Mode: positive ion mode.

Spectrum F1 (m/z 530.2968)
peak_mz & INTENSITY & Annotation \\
70.063 & 58 & C4H8N+ \\
120.079 & 50 &  \\
127.088 & 104 & C6H11N2O+ \\
147.073 & 27 &  \\
155.083 & 202 & C7H11N2O2+ \\
183.155 & 45 &  \\
185.153 & 28 &  \\
212.078 & 32 &  \\
217.135 & 70 & C13H17N2O+ \\
225.091 & 30 &  \\
227.127 & 47 &  \\
229.156 & 999 & C11H21N2O3+ \\
230.155 & 92 & C15H20NO+ \\
241.146 & 32 &  \\
245.125 & 62 & C9H17N4O4+ \\
251.096 & 29 &  \\
270.148 & 37 &  \\
271.063 & 27 &  \\
272.187 & 27 &  \\
283.126 & 29 &  \\
284.136 & 100 &  \\
286.174 & 86 &  \\
287.184 & 38 &  \\
310.142 & 28 &  \\
327.157 & 30 &  \\
338.237 & 28 &  \\
371.208 & 32 &  \\
383.225 & 50 &  \\
Which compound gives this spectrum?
[M+H]+ of C27H39N5O6; a weak lead is CCC(C)C(NC(=O)C1CCCN1C(=O)CNC(=O)C1CCCN1C(=O)C(N)Cc1ccccc1)C(=O)O or something close to it. This scan alone may not settle the call. Elutes at 2.5 min.
Chance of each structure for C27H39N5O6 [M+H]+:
  26% CCC(C)C(NC(=O)C1CCCN1C(=O)CNC(=O)C1CCCN1C(=O)C(N)Cc1ccccc1)C(=O)O
  6% CC(C)CC(NC(=O)C1CCCN1C(=O)CNC(=O)C1CCCN1C(=O)C(N)Cc1ccccc1)C(=O)O (in silico)
  3% CCC(C)C(NC(=O)C1CCCN1C(=O)C(Cc1ccccc1)NC(=O)C1CCCN1C(=O)CN)C(=O)O
  65% other

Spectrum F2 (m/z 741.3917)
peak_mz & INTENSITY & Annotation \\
70.066 & 75 & C4H8N+ \\
120.082 & 77 & C8H10N+ \\
155.080 & 281 &  \\
183.149 & 330 & C10H19N2O+ \\
188.145 & 81 & C13H18N+ \\
213.085 & 70 &  \\
217.132 & 174 & C13H17N2O+ \\
229.156 & 70 & C11H21N2O3+ \\
230.114 & 999 &  \\
231.115 & 78 &  \\
245.132 & 261 &  \\
252.133 & 149 &  \\
268.166 & 96 & C13H22N3O3+ \\
284.142 & 149 &  \\
285.191 & 116 &  \\
302.146 & 126 &  \\
337.222 & 443 &  \\
365.216 & 445 &  \\
366.223 & 159 &  \\
371.206 & 73 &  \\
440.247 & 70 &  \\
484.290 & 400 &  \\
485.297 & 125 &  \\
512.284 & 487 &  \\
513.287 & 270 &  \\
594.328 & 121 &  \\
724.353 & 74 &  \\
741.391 & 427 & C36H53N8O9+ (precursor) \\
Annotation?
[M+H]+ of C36H52N8O9; a weak lead is CCC(C)C(NC(=O)C1CCCN1C(=O)CNC(=O)C1CCCN1C(=O)C(N)Cc1ccccc1)C(=O)N1CCCC1C(=O)NC(CC(N)=O)C(=O)O or something close to it. Elutes at 2.6 min.
Chance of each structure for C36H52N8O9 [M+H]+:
  53% CCC(C)C(NC(=O)C1CCCN1C(=O)CNC(=O)C1CCCN1C(=O)C(N)Cc1ccccc1)C(=O)N1CCCC1C(=O)NC(CC(N)=O)C(=O)O
  3% CC(C)CC(NC(=O)C1CCCN1C(=O)CNC(=O)C1CCCN1C(=O)C(N)Cc1ccccc1)C(=O)N1CCCC1C(=O)NC(CC(N)=O)C(=O)O (in silico)
  44% other

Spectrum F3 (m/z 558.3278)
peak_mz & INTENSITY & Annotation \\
70.068 & 92 &  \\
72.082 & 22 &  \\
126.056 & 30 &  \\
167.112 & 36 &  \\
171.147 & 109 &  \\
172.152 & 22 &  \\
195.114 & 85 &  \\
197.129 & 23 &  \\
199.140 & 60 &  \\
204.061 & 28 &  \\
211.144 & 40 & C11H19N2O2+ \\
227.082 & 38 &  \\
229.156 & 65 &  \\
230.160 & 59 & C9H20N5O2+ \\
263.140 & 999 &  \\
264.144 & 119 &  \\
302.817 & 21 &  \\
326.215 & 23 &  \\
327.219 & 37 &  \\
328.179 & 26 &  \\
342.176 & 29 &  \\
358.151 & 22 &  \\
360.190 & 991 &  \\
361.195 & 302 &  \\
362.197 & 35 &  \\
378.091 & 23 &  \\
446.142 & 22 &  \\
468.241 & 24 &  \\
What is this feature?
Likely CC(C)C(N)C(=O)NC(C(=O)N1CCCC1C(=O)N1CCCC1C(=O)NC(Cc1ccccc1)C(=O)O)C(C)C or a close isomer (C29H43N5O6, [M+H]+). Class: Polypeptides. Elutes at 2.7 min.
Chance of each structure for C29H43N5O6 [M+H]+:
  77% CC(C)C(N)C(=O)NC(C(=O)N1CCCC1C(=O)N1CCCC1C(=O)NC(Cc1ccccc1)C(=O)O)C(C)C
  23% other

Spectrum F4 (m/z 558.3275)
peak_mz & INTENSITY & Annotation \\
70.068 & 61 &  \\
115.089 & 24 &  \\
120.086 & 24 &  \\
166.083 & 32 &  \\
167.115 & 31 &  \\
171.149 & 84 & C9H19N2O+ \\
195.111 & 44 &  \\
196.118 & 21 &  \\
197.134 & 38 &  \\
199.144 & 24 &  \\
212.100 & 29 &  \\
229.156 & 80 & C11H21N2O3+ \\
263.140 & 867 &  \\
264.143 & 128 &  \\
265.154 & 28 &  \\
360.192 & 999 & C19H26N3O4+ (C10H18N2O2 lost) \\
361.193 & 150 &  \\
362.199 & 24 &  \\
Best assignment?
Likely CC(C)C(N)C(=O)NC(C(=O)N1CCCC1C(=O)N1CCCC1C(=O)NC(Cc1ccccc1)C(=O)O)C(C)C or a close isomer (C29H43N5O6, [M+H]+). Class: Polypeptides. Elutes at 2.7 min.
Chance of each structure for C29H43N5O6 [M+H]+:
  77% CC(C)C(N)C(=O)NC(C(=O)N1CCCC1C(=O)N1CCCC1C(=O)NC(Cc1ccccc1)C(=O)O)C(C)C
  23% other

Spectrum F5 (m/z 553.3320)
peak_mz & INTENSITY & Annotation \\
86.095 & 61 & C5H12N+ \\
132.100 & 57 &  \\
167.082 & 80 & C8H11N2O2+ \\
183.142 & 64 &  \\
195.109 & 110 & C5H15N4O4+ \\
200.138 & 275 &  \\
201.125 & 55 &  \\
205.091 & 39 &  \\
211.141 & 180 & C6H19N4O4+ \\
212.104 & 278 & C9H14N3O3+ \\
213.120 & 37 &  \\
228.131 & 94 & C5H18N5O5+ \\
229.154 & 999 & C11H21N2O3+ \\
230.153 & 101 & C15H20NO+ \\
231.160 & 38 &  \\
244.129 & 195 & C10H18N3O4+ \\
245.132 & 45 &  \\
267.131 & 72 &  \\
292.196 & 41 & C11H26N5O4+ \\
310.170 & 47 & C10H24N5O6+ \\
324.212 & 53 & C13H30N3O6+ \\
325.182 & 110 & C10H25N6O6+ \\
326.206 & 780 &  \\
327.215 & 199 &  \\
343.195 & 83 &  \\
344.188 & 57 &  \\
439.196 & 76 & C18H27N6O7+ (C8H18 lost) \\
440.245 & 98 &  \\
Identity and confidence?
Likely formula C26H44N6O7 ([M+H]+, ion C26H45N6O7+). Class: Peptidomimetics. This scan alone may not settle the call. Elutes at 2.6 min.

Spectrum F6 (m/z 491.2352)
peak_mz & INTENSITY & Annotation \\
70.066 & 206 & C4H8N+ \\
104.055 & 608 &  \\
116.072 & 519 & C5H10NO2+ \\
120.084 & 481 & C5H14NS+ \\
126.061 & 161 &  \\
136.075 & 185 & C8H10NO+ \\
140.047 & 137 &  \\
145.055 & 120 & C4H9N4S+ \\
176.065 & 110 &  \\
181.091 & 244 &  \\
183.158 & 144 & C9H19N4+ \\
201.109 & 168 &  \\
202.108 & 148 & C9H16NO4+ \\
211.142 & 203 &  \\
212.076 & 110 & C10H14NO2S+ \\
217.129 & 999 & C8H17N4O3+ \\
218.130 & 343 &  \\
229.101 & 594 &  \\
233.128 & 151 & C13H17N2O2+ \\
245.124 & 463 & C9H17N4O4+ \\
246.135 & 124 & C11H20NO5+ \\
263.138 & 542 &  \\
305.730 & 148 &  \\
318.261 & 120 &  \\
328.167 & 323 &  \\
360.186 & 137 & C17H30NO5S+ (C7H5N3 lost) \\
376.169 & 285 &  \\
377.167 & 264 &  \\
Which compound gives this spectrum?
Best ion formula, uncertain: C24H35N4O5S+. Elutes at 2.7 min.
Chance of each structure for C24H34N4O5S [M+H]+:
  10% CSCCC(N)C(=O)N1CCCC1C(=O)NC(Cc1ccccc1)C(=O)N1CCCC1C(=O)O (in silico)
  3% CSCCC(NC(=O)C1CCCN1C(=O)C(N)Cc1ccccc1)C(=O)N1CCCC1C(=O)O (in silico)
  87% other

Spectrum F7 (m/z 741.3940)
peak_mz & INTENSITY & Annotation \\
120.083 & 102 &  \\
155.081 & 380 & C7H11N2O2+ \\
183.149 & 239 & C10H19N2O+ \\
188.142 & 129 & C13H18N+ \\
211.142 & 86 &  \\
217.136 & 192 & C13H17N2O+ \\
230.115 & 999 &  \\
231.120 & 149 &  \\
240.167 & 107 & C7H22N5O4+ \\
245.129 & 196 &  \\
252.132 & 194 &  \\
268.163 & 116 &  \\
285.195 & 92 &  \\
302.144 & 172 &  \\
337.223 & 402 &  \\
365.217 & 437 &  \\
366.222 & 104 &  \\
371.207 & 72 &  \\
399.200 & 146 &  \\
440.254 & 73 &  \\
484.291 & 537 &  \\
485.293 & 95 &  \\
497.267 & 69 &  \\
512.289 & 534 &  \\
513.290 & 200 &  \\
594.330 & 117 &  \\
595.326 & 84 &  \\
741.395 & 530 & C36H53N8O9+ (precursor) \\
Annotation?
[M+H]+ of C36H52N8O9; a weak lead is CCC(C)C(NC(=O)C1CCCN1C(=O)CNC(=O)C1CCCN1C(=O)C(N)Cc1ccccc1)C(=O)N1CCCC1C(=O)NC(CC(N)=O)C(=O)O or something close to it. Elutes at 2.7 min.
Chance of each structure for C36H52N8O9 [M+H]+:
  54% CCC(C)C(NC(=O)C1CCCN1C(=O)CNC(=O)C1CCCN1C(=O)C(N)Cc1ccccc1)C(=O)N1CCCC1C(=O)NC(CC(N)=O)C(=O)O
  3% CC(C)CC(NC(=O)C1CCCN1C(=O)CNC(=O)C1CCCN1C(=O)C(N)Cc1ccccc1)C(=O)N1CCCC1C(=O)NC(CC(N)=O)C(=O)O (in silico)
  43% other

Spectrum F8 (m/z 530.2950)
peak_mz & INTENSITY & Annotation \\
115.048 & 60 &  \\
120.086 & 150 &  \\
127.091 & 104 &  \\
155.071 & 60 & C8H11O3+ \\
156.084 & 66 &  \\
171.119 & 58 & C13H15+ \\
178.041 & 54 &  \\
185.101 & 86 &  \\
190.112 & 54 &  \\
207.058 & 58 &  \\
217.137 & 76 &  \\
219.078 & 60 &  \\
222.164 & 56 &  \\
229.151 & 999 &  \\
230.158 & 284 &  \\
231.117 & 60 & C18H15+ \\
251.146 & 54 & C11H23O6+ \\
256.148 & 62 & C8H22N3O6+ \\
269.201 & 56 & C18H25N2+ \\
286.126 & 60 &  \\
337.206 & 64 &  \\
342.175 & 86 & C14H24N5O5+ (C13H16O lost) \\
351.112 & 54 &  \\
360.139 & 66 &  \\
383.257 & 118 &  \\
390.209 & 56 & C25H28NO3+ (C2H12N4O3 lost) \\
392.213 & 76 &  \\
469.165 & 58 &  \\
What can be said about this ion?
[M+H]+ of C27H39N5O6; a weak lead is CCC(C)C(NC(=O)C1CCCN1C(=O)CNC(=O)C1CCCN1C(=O)C(N)Cc1ccccc1)C(=O)O or something close to it. Class: Polypeptides. This scan alone may not settle the call. Elutes at 3.0 min.
Chance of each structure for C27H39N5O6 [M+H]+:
  29% CCC(C)C(NC(=O)C1CCCN1C(=O)CNC(=O)C1CCCN1C(=O)C(N)Cc1ccccc1)C(=O)O
  7% CC(C)CC(NC(=O)C1CCCN1C(=O)CNC(=O)C1CCCN1C(=O)C(N)Cc1ccccc1)C(=O)O (in silico)
  3% CCC(C)C(NC(=O)C1CCCN1C(=O)C(Cc1ccccc1)NC(=O)C1CCCN1C(=O)CN)C(=O)O
  61% other

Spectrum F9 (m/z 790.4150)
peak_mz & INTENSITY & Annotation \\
120.084 & 79 &  \\
136.077 & 47 & C8H10NO+ \\
155.079 & 100 &  \\
183.147 & 41 &  \\
217.135 & 73 & C13H17N2O+ \\
229.154 & 535 & C11H21N2O3+ \\
230.153 & 41 & C15H20NO+ \\
233.128 & 136 & C13H17N2O2+ \\
245.132 & 54 & C19H17+ \\
252.137 & 30 &  \\
261.123 & 178 & C14H17N2O3+ \\
270.142 & 33 &  \\
286.175 & 243 &  \\
287.177 & 37 &  \\
318.136 & 42 &  \\
337.220 & 34 &  \\
365.216 & 36 &  \\
383.227 & 999 &  \\
384.232 & 108 &  \\
385.230 & 32 &  \\
390.178 & 48 &  \\
408.191 & 81 &  \\
505.238 & 52 &  \\
530.300 & 94 &  \\
531.295 & 51 &  \\
562.263 & 55 &  \\
627.352 & 49 &  \\
790.416 & 252 & C41H56N7O9+ (precursor) \\
Annotation?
[M+H]+ of C41H55N7O9; a weak lead is CCC(C)C(NC(=O)C1CCCN1C(=O)CNC(=O)C1CCCN1C(=O)C(Cc1ccccc1)NC(=O)C1CCCN1C(=O)C(N)Cc1ccc(O)cc1)C(=O)O or something close to it. This scan alone may not settle the call. Elutes at 3.0 min.
Chance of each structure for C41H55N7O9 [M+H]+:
  55% CCC(C)C(NC(=O)C1CCCN1C(=O)CNC(=O)C1CCCN1C(=O)C(Cc1ccccc1)NC(=O)C1CCCN1C(=O)C(N)Cc1ccc(O)cc1)C(=O)O
  45% other

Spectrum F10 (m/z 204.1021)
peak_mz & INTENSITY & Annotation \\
93.076 & 49 &  \\
103.058 & 55 &  \\
130.064 & 69 & C9H8N+ (C3H6O2 lost) \\
145.062 & 46 &  \\
146.062 & 64 & C9H8NO+ (C3H6O lost) \\
158.066 & 97 &  \\
159.068 & 999 &  \\
160.072 & 181 &  \\
161.065 & 102 &  \\
162.050 & 99 &  \\
172.072 & 166 &  \\
175.063 & 108 &  \\
184.079 & 53 &  \\
186.091 & 77 & C12H12NO+ (H2O lost) \\
202.123 & 577 &  \\
204.100 & 168 & C12H14NO2+ (precursor) \\
Best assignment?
Best ion formula, uncertain: C12H14NO2+. Elutes at 2.8 min.
Chance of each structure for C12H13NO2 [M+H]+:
  46% 1-hydroxy-2-propylquinolin-4-one, CCCc1cc(=O)c2ccccc2n1O
  54% other

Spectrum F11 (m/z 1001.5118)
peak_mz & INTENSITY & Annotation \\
155.083 & 130 & C7H11N2O2+ \\
183.150 & 127 & C10H19N2O+ \\
229.156 & 135 &  \\
230.114 & 957 &  \\
233.128 & 124 &  \\
240.175 & 109 &  \\
245.132 & 260 &  \\
252.135 & 212 &  \\
261.127 & 120 &  \\
268.164 & 159 &  \\
337.222 & 999 &  \\
338.226 & 172 &  \\
365.218 & 668 &  \\
366.225 & 128 &  \\
390.181 & 104 &  \\
408.187 & 88 &  \\
440.239 & 107 &  \\
505.232 & 106 &  \\
512.285 & 109 &  \\
528.291 & 127 &  \\
562.255 & 98 &  \\
594.324 & 621 &  \\
595.339 & 207 &  \\
741.409 & 80 &  \\
744.411 & 88 &  \\
772.398 & 178 &  \\
773.404 & 83 &  \\
1001.511 & 320 & C50H69N10O12+ (precursor) \\
Identity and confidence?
Likely formula C50H68N10O12 ([M+H]+, ion C50H69N10O12+). Class: Carboxylic acids and derivatives. This scan alone may not settle the call. Elutes at 2.8 min.

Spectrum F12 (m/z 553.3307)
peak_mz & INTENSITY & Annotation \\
70.073 & 63 &  \\
86.094 & 44 &  \\
167.085 & 65 & C13H11+ \\
183.147 & 118 &  \\
184.114 & 38 &  \\
189.998 & 44 &  \\
195.114 & 45 & C10H15N2O2+ \\
200.140 & 69 & C9H18N3O2+ \\
201.136 & 51 & C8H17N4O2+ \\
211.146 & 180 &  \\
212.107 & 71 & C14H14NO+ \\
215.143 & 63 & C15H19O+ \\
217.139 & 39 &  \\
229.154 & 999 & C11H21N2O3+ \\
230.151 & 170 &  \\
244.130 & 114 &  \\
245.166 & 38 &  \\
249.141 & 38 &  \\
308.156 & 86 & C10H22N5O6+ \\
309.154 & 39 &  \\
325.184 & 112 &  \\
326.208 & 754 &  \\
327.210 & 180 &  \\
343.189 & 40 &  \\
365.140 & 38 &  \\
377.212 & 38 &  \\
439.203 & 50 &  \\
546.237 & 39 &  \\
Which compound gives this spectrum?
[M+H]+ of C26H44N6O7; a weak lead is CCC(C)C(NC(=O)C(N)CC(N)=O)C(=O)N1CCCC1C(=O)N1CCCC1C(=O)NC(CC(C)C)C(=O)O or something close to it. This scan alone may not settle the call. Elutes at 2.7 min.
Chance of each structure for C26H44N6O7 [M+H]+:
  25% CCC(C)C(NC(=O)C(N)CC(N)=O)C(=O)N1CCCC1C(=O)N1CCCC1C(=O)NC(CC(C)C)C(=O)O
  7% CCC(C)C(NC(=O)C1CCCN1C(=O)C1CCCN1C(=O)C(NC(=O)C(N)CC(N)=O)C(C)CC)C(=O)O (in silico)
  68% other

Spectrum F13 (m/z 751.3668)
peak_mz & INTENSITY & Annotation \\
86.097 & 135 & C5H12N+ \\
153.101 & 115 &  \\
166.092 & 118 &  \\
169.130 & 263 &  \\
181.101 & 196 & C14H13+ \\
197.129 & 348 & C10H17N2O2+ \\
201.124 & 240 & C9H17N2O3+ \\
209.096 & 152 & C15H13O+ \\
229.146 & 304 &  \\
233.134 & 145 &  \\
244.160 & 253 &  \\
261.124 & 422 & C14H17N2O3+ \\
263.139 & 999 & C14H19N2O3+ \\
326.179 & 294 &  \\
327.175 & 192 &  \\
342.187 & 149 &  \\
360.190 & 128 &  \\
372.177 & 203 &  \\
392.189 & 172 &  \\
395.705 & 128 &  \\
440.267 & 132 &  \\
489.234 & 820 &  \\
490.233 & 128 &  \\
491.237 & 155 &  \\
510.721 & 118 &  \\
524.089 & 122 &  \\
620.719 & 128 &  \\
751.362 & 280 & C38H51N6O10+ (precursor) \\
What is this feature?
[M+H]+ of C38H50N6O10; a weak lead is CC(C)C(NC(=O)C1CCCN1C(=O)C(N)Cc1ccc(O)cc1)C(=O)NC(CCC(=O)O)C(=O)N1CCCC1C(=O)NC(Cc1ccccc1)C(=O)O or something close to it. This scan alone may not settle the call. Elutes at 2.8 min.
Chance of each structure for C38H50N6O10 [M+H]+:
  62% CC(C)C(NC(=O)C1CCCN1C(=O)C(N)Cc1ccc(O)cc1)C(=O)NC(CCC(=O)O)C(=O)N1CCCC1C(=O)NC(Cc1ccccc1)C(=O)O
  38% other

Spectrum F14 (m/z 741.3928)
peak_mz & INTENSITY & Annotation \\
155.084 & 242 & C12H11+ \\
183.151 & 298 & C10H19N2O+ \\
211.141 & 335 &  \\
213.087 & 108 &  \\
217.129 & 295 & C8H17N4O3+ \\
229.154 & 145 &  \\
230.112 & 999 &  \\
231.112 & 169 &  \\
240.175 & 138 &  \\
245.128 & 117 &  \\
252.133 & 230 &  \\
284.132 & 160 &  \\
302.147 & 120 &  \\
326.210 & 108 &  \\
337.228 & 985 &  \\
340.182 & 124 &  \\
365.217 & 366 &  \\
366.229 & 101 &  \\
385.192 & 101 &  \\
399.204 & 192 &  \\
440.238 & 181 &  \\
484.294 & 671 &  \\
485.299 & 185 &  \\
497.274 & 122 &  \\
512.282 & 652 &  \\
513.289 & 279 &  \\
594.326 & 206 &  \\
741.396 & 642 & C36H53N8O9+ (precursor) \\
What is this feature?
[M+H]+ of C36H52N8O9; a weak lead is CCC(C)C(NC(=O)C1CCCN1C(=O)CNC(=O)C1CCCN1C(=O)C(N)Cc1ccccc1)C(=O)N1CCCC1C(=O)NC(CC(N)=O)C(=O)O or something close to it. Class: Polypeptides. Elutes at 2.6 min.
Chance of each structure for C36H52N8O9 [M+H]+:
  67% CCC(C)C(NC(=O)C1CCCN1C(=O)CNC(=O)C1CCCN1C(=O)C(N)Cc1ccccc1)C(=O)N1CCCC1C(=O)NC(CC(N)=O)C(=O)O
  33% other

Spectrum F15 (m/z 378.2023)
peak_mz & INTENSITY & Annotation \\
70.064 & 80 & C4H8N+ \\
86.092 & 82 &  \\
87.100 & 155 &  \\
115.089 & 85 &  \\
120.076 & 87 & C3H10N3O2+ \\
139.082 & 129 &  \\
157.070 & 126 &  \\
158.062 & 78 & C10H8NO+ \\
167.080 & 95 & C8H11N2O2+ \\
175.072 & 99 & C6H11N2O4+ \\
183.146 & 119 &  \\
184.115 & 99 &  \\
195.075 & 114 & C9H11N2O3+ (C10H17NO2 lost) \\
201.112 & 80 & C10H17O4+ (C9H11N3O lost) \\
203.064 & 95 &  \\
212.102 & 109 & C9H14N3O3+ (C10H14O2 lost) \\
217.139 & 78 &  \\
222.982 & 97 &  \\
227.108 & 78 & C15H15O2+ (C4H13N3O3 lost) \\
229.154 & 999 & C11H21N2O3+ (C8H7NO2 lost) \\
234.128 & 82 & C17H16N+ (C2H12N2O5 lost) \\
236.142 & 78 & C17H18N+ (C2H10N2O5 lost) \\
254.140 & 121 & C13H20NO4+ (C6H8N2O lost) \\
263.134 & 119 &  \\
264.142 & 99 &  \\
272.108 & 85 &  \\
309.146 & 155 & C15H21N2O5+ (C4H7N lost) \\
310.092 & 92 &  \\
Annotation?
Best ion formula, uncertain: C19H28N3O5+. This scan alone may not settle the call. Elutes at 2.6 min.

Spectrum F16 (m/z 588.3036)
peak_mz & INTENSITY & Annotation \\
70.067 & 63 &  \\
95.017 & 63 &  \\
120.079 & 71 & C8H10N+ \\
155.079 & 67 &  \\
169.137 & 71 &  \\
183.149 & 85 & C10H19N2O+ \\
199.108 & 330 & C9H15N2O3+ \\
211.144 & 183 & C11H19N2O2+ \\
213.095 & 94 &  \\
217.134 & 429 & C13H17N2O+ \\
227.105 & 710 &  \\
228.099 & 110 & C9H14N3O4+ \\
229.137 & 71 &  \\
230.122 & 81 &  \\
234.098 & 63 &  \\
245.129 & 258 & C14H17N2O2+ \\
246.138 & 87 &  \\
247.130 & 262 & C10H19N2O5+ \\
263.153 & 83 &  \\
264.148 & 69 &  \\
278.183 & 110 & C10H24N5O4+ \\
286.170 & 73 & C8H24N5O6+ \\
326.169 & 75 &  \\
344.179 & 999 &  \\
345.178 & 142 &  \\
378.159 & 73 &  \\
491.242 & 126 & C25H35N2O8+ (C4H7N3 lost) \\
492.245 & 94 &  \\
Annotation?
Best ion formula, uncertain: C29H42N5O8+. Elutes at 2.7 min.
Chance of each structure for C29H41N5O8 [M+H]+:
  15% CC(C)C(NC(=O)C(CCC(=O)O)NC(=O)C1CCCN1C(=O)C1CCCN1C(=O)C(N)Cc1ccccc1)C(=O)O (in silico)
  85% other

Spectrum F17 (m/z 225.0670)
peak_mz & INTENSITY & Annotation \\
92.052 & 49 &  \\
116.069 & 53 &  \\
117.101 & 37 &  \\
129.041 & 49 &  \\
130.056 & 44 &  \\
146.062 & 29 &  \\
152.048 & 166 & C11H6N+ (C2H3NO2 lost) \\
153.038 & 62 &  \\
154.163 & 47 &  \\
172.054 & 29 &  \\
178.033 & 81 &  \\
179.060 & 999 & C12H7N2+ (CH2O2 lost) \\
180.062 & 190 &  \\
181.076 & 160 & C12H9N2+ (CO2 lost) \\
189.068 & 34 &  \\
197.077 & 37 &  \\
198.072 & 78 &  \\
206.069 & 30 &  \\
207.054 & 446 & C13H7N2O+ (H2O lost) \\
208.050 & 55 &  \\
209.136 & 35 &  \\
225.069 & 142 &  \\
Best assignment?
[M+H]+ of C13H8N2O2: phenazine-1-carboxylic acid, O=C(O)c1cccc2nc3ccccc3nc12. Class: Diazanaphthalenes. This scan alone may not settle the call. Elutes at 3.0 min.
Chance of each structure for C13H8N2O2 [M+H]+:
  90% phenazine-1-carboxylic acid, O=C(O)c1cccc2nc3ccccc3nc12
  10% other

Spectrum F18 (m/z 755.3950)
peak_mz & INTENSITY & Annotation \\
70.066 & 33 &  \\
86.097 & 55 & C5H12N+ \\
167.081 & 64 & C8H11N2O2+ \\
183.151 & 33 &  \\
184.109 & 74 & C8H14N3O2+ \\
203.067 & 43 &  \\
212.103 & 599 & C9H14N3O3+ \\
213.107 & 72 &  \\
226.120 & 68 & C10H16N3O3+ \\
229.154 & 999 &  \\
230.156 & 180 &  \\
309.149 & 83 &  \\
316.149 & 88 &  \\
325.187 & 37 &  \\
326.174 & 49 &  \\
327.172 & 33 &  \\
343.196 & 62 &  \\
354.166 & 50 &  \\
355.166 & 79 &  \\
413.200 & 71 &  \\
423.226 & 68 &  \\
440.251 & 545 &  \\
441.254 & 150 &  \\
472.237 & 86 &  \\
482.224 & 56 &  \\
510.212 & 46 &  \\
527.247 & 38 &  \\
553.332 & 78 &  \\
What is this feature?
Likely formula C33H54N8O12 ([M+H]+, ion C33H55N8O12+). Elutes at 2.6 min.

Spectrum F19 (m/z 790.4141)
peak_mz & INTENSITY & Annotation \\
70.067 & 40 & C4H8N+ \\
86.091 & 44 &  \\
127.095 & 76 &  \\
136.075 & 65 & C8H10NO+ \\
137.076 & 54 &  \\
155.078 & 62 &  \\
229.152 & 711 & C11H21N2O3+ \\
230.160 & 110 & C9H20N5O2+ \\
233.130 & 94 &  \\
234.140 & 60 &  \\
245.129 & 49 & C14H17N2O2+ \\
252.132 & 71 &  \\
255.112 & 40 &  \\
261.121 & 231 &  \\
286.172 & 372 & C8H24N5O6+ \\
337.227 & 102 &  \\
375.220 & 48 &  \\
383.227 & 999 &  \\
384.230 & 131 &  \\
390.189 & 98 &  \\
393.189 & 48 &  \\
408.200 & 133 &  \\
438.174 & 43 &  \\
530.294 & 138 &  \\
531.291 & 108 &  \\
534.265 & 60 &  \\
562.257 & 42 &  \\
790.414 & 154 & C41H56N7O9+ (precursor) \\
Identity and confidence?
[M+H]+ of C41H55N7O9; a weak lead is CCC(C)C(NC(=O)C1CCCN1C(=O)CNC(=O)C1CCCN1C(=O)C(Cc1ccccc1)NC(=O)C1CCCN1C(=O)C(N)Cc1ccc(O)cc1)C(=O)O or something close to it. Elutes at 2.9 min.
Chance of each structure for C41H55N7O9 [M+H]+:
  59% CCC(C)C(NC(=O)C1CCCN1C(=O)CNC(=O)C1CCCN1C(=O)C(Cc1ccccc1)NC(=O)C1CCCN1C(=O)C(N)Cc1ccc(O)cc1)C(=O)O
  3% CC(C)CC(NC(=O)C1CCCN1C(=O)CNC(=O)C1CCCN1C(=O)C(Cc1ccccc1)NC(=O)C1CCCN1C(=O)C(N)Cc1ccc(O)cc1)C(=O)O (in silico)
  38% other

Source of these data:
Sample origin: Pseudomonas aeruginosa
Instrument: microTOF LC
Extract: ethyl acetate/methanol
Strain: PA14
Genotype: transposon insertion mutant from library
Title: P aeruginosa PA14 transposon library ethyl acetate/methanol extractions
